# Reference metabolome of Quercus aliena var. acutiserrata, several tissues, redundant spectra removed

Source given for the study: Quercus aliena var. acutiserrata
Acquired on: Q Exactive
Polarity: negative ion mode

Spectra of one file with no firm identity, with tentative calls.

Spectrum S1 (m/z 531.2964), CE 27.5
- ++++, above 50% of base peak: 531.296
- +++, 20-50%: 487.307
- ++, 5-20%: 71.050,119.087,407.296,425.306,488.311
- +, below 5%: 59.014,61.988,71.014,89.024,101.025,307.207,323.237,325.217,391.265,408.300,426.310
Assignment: Ion C30H43O8-, likely [M-H]- of C30H44O8; structure open. Estimated probability 0.78.
Peaks:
  59.014 C2H3O2-
  71.014 C3H3O2-
  71.050 C4H7O-
  89.024 C3H5O3-
  101.025 C4H5O3-
  119.087 C9H11-
  307.207 C22H27O-
  323.237 C23H31O-
  325.217 C22H29O2-
  391.265 C27H35O2-
  407.296 C28H39O2-
  425.306 C28H41O3-
  487.307 C29H43O6-
  531.296 C30H43O8- precursor

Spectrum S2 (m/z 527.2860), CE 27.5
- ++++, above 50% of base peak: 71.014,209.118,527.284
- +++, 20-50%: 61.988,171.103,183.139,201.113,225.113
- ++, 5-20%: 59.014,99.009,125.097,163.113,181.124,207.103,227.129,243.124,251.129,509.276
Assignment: Tentative composition C27H43O10-. Estimated probability 0.86.
Peaks:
  59.014 C2H3O2-
  71.014 C3H3O2-
  99.009 C4H3O3-
  125.097 C8H13O-
  163.113 C11H15O-
  171.103 C9H15O3-
  181.124 C11H17O2-
  183.139 C11H19O2-
  201.113 C10H17O4-
  207.103 C12H15O3-
  209.118 C12H17O3-
  225.113 C12H17O4-
  227.129 C12H19O4-
  243.124 C12H19O5-
  251.129 C14H19O4-
  509.276 C27H41O9-
  527.284 C27H43O10- precursor

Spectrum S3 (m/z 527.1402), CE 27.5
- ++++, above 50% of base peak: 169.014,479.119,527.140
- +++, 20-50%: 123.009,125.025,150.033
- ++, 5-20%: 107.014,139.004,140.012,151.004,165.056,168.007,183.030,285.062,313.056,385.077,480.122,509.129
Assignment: [M-H]- of C23H28O14; a weak lead is COc1cc(C(O)C(CO)OC2OC(COC(=O)c3cc(O)c(O)c(O)c3)C(O)C(O)C2O)ccc1O or something close to it. Estimated probability 0.51.
Peaks:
  125.025 C6H5O3-
  150.033 C8H6O3-•
  165.056 C9H9O3-
  168.007 C7H4O5-•
  169.014 C7H5O5-
  183.030 C8H7O5-
  285.062 C12H13O8-
  313.056 C13H13O9-
  385.077 C16H17O11-
  479.119 C22H23O12-
  509.129 C23H25O13-
  527.140 C23H27O14- precursor

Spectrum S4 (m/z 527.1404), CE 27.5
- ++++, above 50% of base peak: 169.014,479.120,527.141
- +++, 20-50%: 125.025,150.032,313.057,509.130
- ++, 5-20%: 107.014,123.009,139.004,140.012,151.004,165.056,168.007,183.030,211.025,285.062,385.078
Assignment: [M-H]- of C23H28O14; a weak lead is COc1cc(C(O)C(CO)OC2OC(COC(=O)c3cc(O)c(O)c(O)c3)C(O)C(O)C2O)ccc1O or something close to it. Estimated probability 0.51.
Peaks:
  125.025 C6H5O3-
  150.032 C8H6O3-•
  165.056 C9H9O3-
  168.007 C7H4O5-•
  169.014 C7H5O5-
  183.030 C8H7O5-
  211.025 C9H7O6-
  285.062 C12H13O8-
  313.057 C13H13O9-
  385.078 C16H17O11-
  479.120 C22H23O12-
  509.130 C23H25O13-
  527.141 C23H27O14- precursor

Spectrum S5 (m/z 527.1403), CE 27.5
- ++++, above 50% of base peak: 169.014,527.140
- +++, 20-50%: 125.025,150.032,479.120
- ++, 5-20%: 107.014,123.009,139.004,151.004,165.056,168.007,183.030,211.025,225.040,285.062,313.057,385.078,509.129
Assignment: [M-H]- of C23H28O14; a weak lead is COc1cc(C(O)C(CO)OC2OC(COC(=O)c3cc(O)c(O)c(O)c3)C(O)C(O)C2O)ccc1O or something close to it. Estimated probability 0.51.
Peaks:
  125.025 C6H5O3-
  150.032 C8H6O3-•
  165.056 C9H9O3-
  168.007 C7H4O5-•
  169.014 C7H5O5-
  183.030 C8H7O5-
  211.025 C9H7O6-
  225.040 C10H9O6-
  285.062 C12H13O8-
  313.057 C13H13O9-
  385.078 C16H17O11-
  479.120 C22H23O12-
  509.129 C23H25O13-
  527.140 C23H27O14- precursor

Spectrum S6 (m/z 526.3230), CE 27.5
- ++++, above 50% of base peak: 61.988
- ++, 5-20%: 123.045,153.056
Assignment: Low-mass fragments fit 153.056 C8H9O3-, 123.045 C7H7O2-.

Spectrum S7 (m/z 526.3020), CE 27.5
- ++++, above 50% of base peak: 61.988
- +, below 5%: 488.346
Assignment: Tentative composition C27H44NO9-. Estimated probability 0.53.

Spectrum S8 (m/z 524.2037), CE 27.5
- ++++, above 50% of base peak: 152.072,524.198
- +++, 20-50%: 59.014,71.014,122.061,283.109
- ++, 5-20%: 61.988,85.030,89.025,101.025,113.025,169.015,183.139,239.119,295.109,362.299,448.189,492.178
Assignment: Formula candidates: C27H30N3O8- 0.17. Neutral losses: CH4O to 492.178. Low-mass fragments fit 152.072 C8H10NO2-, 122.061 C7H8NO-, 113.025 C5H5O3-, 101.025 C4H5O3-, 89.025 C3H5O3-, 85.030 C4H5O2-, 71.014 C3H3O2-, 59.014 C2H3O2-.

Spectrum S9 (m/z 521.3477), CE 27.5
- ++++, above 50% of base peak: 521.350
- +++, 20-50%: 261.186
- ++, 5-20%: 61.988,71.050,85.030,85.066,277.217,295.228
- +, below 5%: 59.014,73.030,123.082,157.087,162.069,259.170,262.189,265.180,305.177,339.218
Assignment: Tentative composition C30H49O7-. Estimated probability 0.84.
Peaks:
  59.014 C2H3O2-
  71.050 C4H7O-
  73.030 C3H5O2-
  85.030 C4H5O2-
  85.066 C5H9O-
  123.082 C8H11O-
  157.087 C8H13O3-
  259.170 C17H23O2-
  261.186 C17H25O2-
  277.217 C18H29O2-
  295.228 C18H31O3-
  305.177 C18H25O4-
  339.218 C19H31O5-
  521.350 C30H49O7- precursor

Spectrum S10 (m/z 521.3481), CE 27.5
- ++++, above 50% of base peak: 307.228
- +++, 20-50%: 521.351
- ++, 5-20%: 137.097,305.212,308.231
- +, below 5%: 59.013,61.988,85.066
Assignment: Tentative composition C30H49O7-. Estimated probability 0.81.
Peaks:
  59.013 C2H3O2-
  85.066 C5H9O-
  137.097 C9H13O-
  305.212 C19H29O3-
  307.228 C19H31O3-
  521.351 C30H49O7- precursor

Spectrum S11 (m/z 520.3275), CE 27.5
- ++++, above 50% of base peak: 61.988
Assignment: Tentative composition C29H46NO7-. Estimated probability 0.57.

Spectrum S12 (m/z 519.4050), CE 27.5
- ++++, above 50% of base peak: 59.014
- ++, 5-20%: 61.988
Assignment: Tentative composition C32H55O5-. Estimated probability 0.65.
Peaks:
  59.014 C2H3O2-

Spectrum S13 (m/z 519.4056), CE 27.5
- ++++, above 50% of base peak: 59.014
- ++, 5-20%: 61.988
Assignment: Tentative composition C32H55O5-. Estimated probability 0.65.
Peaks:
  59.014 C2H3O2-

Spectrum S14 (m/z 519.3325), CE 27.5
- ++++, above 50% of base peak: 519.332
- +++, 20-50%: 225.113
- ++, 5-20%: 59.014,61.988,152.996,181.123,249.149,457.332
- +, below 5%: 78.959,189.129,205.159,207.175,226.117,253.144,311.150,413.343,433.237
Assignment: Tentative composition C30H47O7-. Estimated probability 0.73.
Peaks:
  59.014 C2H3O2-
  181.123 C11H17O2-
  189.129 C13H17O-
  205.159 C14H21O-
  207.175 C14H23O-
  225.113 C12H17O4-
  249.149 C15H21O3-
  253.144 C14H21O4-
  311.150 C16H23O6-
  413.343 C28H45O2-
  457.332 C29H45O4-
  519.332 C30H47O7- precursor

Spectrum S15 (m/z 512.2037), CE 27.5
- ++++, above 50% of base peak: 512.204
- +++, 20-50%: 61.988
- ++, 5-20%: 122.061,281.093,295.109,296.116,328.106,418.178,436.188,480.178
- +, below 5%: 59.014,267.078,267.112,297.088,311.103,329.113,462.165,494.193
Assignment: Formula candidates: C26H30N3O8- 0.52. Under C26H30N3O8-: fragments: 494.193 C26H28N3O7-, 480.178 C25H26N3O7-, 436.188 C24H26N3O5-, 418.178 C24H24N3O4-, 311.103 C17H15N2O4-, 297.088 C16H13N2O4-, 295.109 C17H15N2O3-, 281.093 C16H13N2O3-, 267.078 C15H11N2O3-, 122.061 C7H8NO-, 59.014 C2H3O2-. Neutral losses: CH4O to 480.178.

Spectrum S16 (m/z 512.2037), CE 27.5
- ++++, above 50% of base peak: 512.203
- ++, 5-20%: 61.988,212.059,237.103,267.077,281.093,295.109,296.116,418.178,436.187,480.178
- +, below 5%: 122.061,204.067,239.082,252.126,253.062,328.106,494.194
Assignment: Formula candidates: C26H30N3O8- 0.44. Neutral losses: H2O to 494.194, CH4O to 480.178. Low-mass fragments fit 122.061 C7H8NO-.

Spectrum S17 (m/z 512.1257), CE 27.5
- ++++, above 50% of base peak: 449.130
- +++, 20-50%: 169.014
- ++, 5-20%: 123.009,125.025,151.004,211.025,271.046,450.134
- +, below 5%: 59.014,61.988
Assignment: Formula candidates: C22H27ClN3O7S- 0.14. Low-mass fragments fit 125.025 C6H5O3-.

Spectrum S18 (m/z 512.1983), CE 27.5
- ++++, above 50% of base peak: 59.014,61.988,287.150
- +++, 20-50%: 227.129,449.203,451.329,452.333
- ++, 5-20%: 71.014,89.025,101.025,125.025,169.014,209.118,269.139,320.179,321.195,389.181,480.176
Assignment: Tentative composition C20H34NO14-. Estimated probability 0.61.
Peaks:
  59.014 C2H3O2-
  71.014 C3H3O2-
  89.025 C3H5O3-
  101.025 C4H5O3-
  125.025 C6H5O3-
  169.014 C7H5O5-
  209.118 C12H17O3-
  227.129 C12H19O4-
  269.139 C14H21O5-
  287.150 C14H23O6-
  389.181 C18H29O9-

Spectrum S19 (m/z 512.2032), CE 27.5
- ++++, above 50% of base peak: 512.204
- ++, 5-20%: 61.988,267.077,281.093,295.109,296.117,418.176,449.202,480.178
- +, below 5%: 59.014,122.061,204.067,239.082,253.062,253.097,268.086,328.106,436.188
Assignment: Formula candidates: C26H30N3O8- 0.77. Under C26H30N3O8-: fragment formulas: 480.178 C25H26N3O7-, 436.188 C24H26N3O5-, 295.109 C17H15N2O3-, 281.093 C16H13N2O3-, 267.077 C15H11N2O3-, 253.062 C14H9N2O3-, 239.082 C14H11N2O2-, 204.067 C11H10NO3-, 122.061 C7H8NO-, 59.014 C2H3O2-. Neutral losses: CH4O to 480.178.

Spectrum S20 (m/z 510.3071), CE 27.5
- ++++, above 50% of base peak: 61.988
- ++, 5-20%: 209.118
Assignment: Tentative composition C27H44NO8-. Estimated probability 0.89.
Peaks:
  209.118 C12H17O3-

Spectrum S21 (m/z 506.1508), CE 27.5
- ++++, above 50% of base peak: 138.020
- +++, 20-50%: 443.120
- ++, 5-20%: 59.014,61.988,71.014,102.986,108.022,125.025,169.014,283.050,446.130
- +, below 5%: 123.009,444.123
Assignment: Tentative composition C20H28NO14-. Estimated probability 0.89.
Peaks:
  59.014 C2H3O2-
  71.014 C3H3O2-
  125.025 C6H5O3-
  138.020 C6H4NO3-
  169.014 C7H5O5-
  443.120 C19H23O12-
  446.130 C18H24NO12-

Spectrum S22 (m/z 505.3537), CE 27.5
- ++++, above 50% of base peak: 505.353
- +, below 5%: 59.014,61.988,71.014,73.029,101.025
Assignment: Low-mass fragments fit 101.025 C4H5O3-, 73.029 C3H5O2-, 71.014 C3H3O2-, 59.014 C2H3O2-.

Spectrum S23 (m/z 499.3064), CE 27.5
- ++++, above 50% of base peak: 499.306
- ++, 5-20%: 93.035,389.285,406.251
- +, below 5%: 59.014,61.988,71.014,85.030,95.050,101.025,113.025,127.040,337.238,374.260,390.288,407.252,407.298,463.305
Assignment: Tentative composition C30H43O6-. Estimated probability 0.59.
Peaks:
  59.014 C2H3O2-
  71.014 C3H3O2-
  85.030 C4H5O2-
  93.035 C6H5O-
  95.050 C6H7O-
  101.025 C4H5O3-
  113.025 C5H5O3-
  127.040 C6H7O3-
  337.238 C20H33O4-
  389.285 C28H37O-
  406.251 C27H34O3-•
  499.306 C30H43O6- precursor

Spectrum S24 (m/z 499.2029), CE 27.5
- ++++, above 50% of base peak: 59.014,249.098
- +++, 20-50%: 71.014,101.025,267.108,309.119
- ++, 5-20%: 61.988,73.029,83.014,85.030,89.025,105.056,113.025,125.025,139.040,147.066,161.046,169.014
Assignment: Tentative composition C20H35O14-. Estimated probability 0.78.
Peaks:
  59.014 C2H3O2-
  71.014 C3H3O2-
  73.029 C3H5O2-
  83.014 C4H3O2-
  85.030 C4H5O2-
  89.025 C3H5O3-
  101.025 C4H5O3-
  105.056 C4H9O3-
  113.025 C5H5O3-
  125.025 C6H5O3-
  139.040 C7H7O3-
  147.066 C6H11O4-
  161.046 C6H9O5-
  169.014 C7H5O5-
  249.098 C10H17O7-
  267.108 C10H19O8-
  309.119 C12H21O9-

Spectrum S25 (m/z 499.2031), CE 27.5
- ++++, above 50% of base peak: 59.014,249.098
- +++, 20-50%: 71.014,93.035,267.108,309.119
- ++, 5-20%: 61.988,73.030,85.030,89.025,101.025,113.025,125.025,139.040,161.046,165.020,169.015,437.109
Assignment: Tentative composition C20H35O14-. Estimated probability 0.78.
Peaks:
  59.014 C2H3O2-
  71.014 C3H3O2-
  73.030 C3H5O2-
  85.030 C4H5O2-
  89.025 C3H5O3-
  93.035 C6H5O-
  101.025 C4H5O3-
  113.025 C5H5O3-
  125.025 C6H5O3-
  139.040 C7H7O3-
  161.046 C6H9O5-
  165.020 C8H5O4-
  169.015 C7H5O5-
  249.098 C10H17O7-
  267.108 C10H19O8-
  309.119 C12H21O9-
